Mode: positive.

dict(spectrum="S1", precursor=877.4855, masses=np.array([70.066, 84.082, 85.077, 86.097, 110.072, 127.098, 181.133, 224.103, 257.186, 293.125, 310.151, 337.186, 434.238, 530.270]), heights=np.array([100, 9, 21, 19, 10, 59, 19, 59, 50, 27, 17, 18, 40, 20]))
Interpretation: By mass alone: 127.098 C5H11N4+, 110.072 C5H8N3+, 86.097 C5H12N+, 85.077 C4H9N2+, 84.082 C5H10N+, 70.066 C4H8N+. Elutes at 657 s.

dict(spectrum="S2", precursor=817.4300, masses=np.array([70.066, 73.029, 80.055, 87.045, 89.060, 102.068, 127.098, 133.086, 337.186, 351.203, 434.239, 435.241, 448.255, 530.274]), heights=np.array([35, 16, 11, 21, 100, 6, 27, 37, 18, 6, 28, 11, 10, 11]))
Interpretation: By mass alone: 127.098 C5H11N4+, 89.060 C4H9O2+, 87.045 C4H7O2+, 73.029 C3H5O2+, 70.066 C4H8N+. Elutes at 657 s.

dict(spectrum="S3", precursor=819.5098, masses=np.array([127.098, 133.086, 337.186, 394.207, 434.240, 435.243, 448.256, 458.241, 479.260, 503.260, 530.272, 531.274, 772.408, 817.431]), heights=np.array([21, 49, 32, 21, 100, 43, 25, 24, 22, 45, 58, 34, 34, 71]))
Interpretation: By mass alone: 127.098 C5H11N4+. Elutes at 657 s.

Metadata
Source: Theonella swinhoei
Mass spectrometer: Q Exactive
Preparation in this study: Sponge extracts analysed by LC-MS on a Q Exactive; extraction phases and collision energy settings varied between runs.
Material: sponge tissue
Dataset: Theonella swinhoei (white chemotype)
